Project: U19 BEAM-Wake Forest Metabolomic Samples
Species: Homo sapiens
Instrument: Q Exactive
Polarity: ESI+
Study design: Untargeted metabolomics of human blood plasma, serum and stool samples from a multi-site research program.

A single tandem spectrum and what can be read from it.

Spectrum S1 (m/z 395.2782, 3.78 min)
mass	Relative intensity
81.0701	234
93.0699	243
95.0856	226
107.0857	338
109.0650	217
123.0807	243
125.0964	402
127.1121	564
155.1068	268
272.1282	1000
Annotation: Ion C23H39O5+, likely [M+H]+ of C23H38O5; structure open. A better scan would help confirm this.
Assigned peaks: 155.1068 C9H15O2+ | 127.1121 C8H15O+ | 125.0964 C8H13O+ | 123.0807 C8H11O+ | 109.0650 C7H9O+ | 107.0857 C8H11+ | 95.0856 C7H11+ | 93.0699 C7H9+ | 81.0701 C6H9+
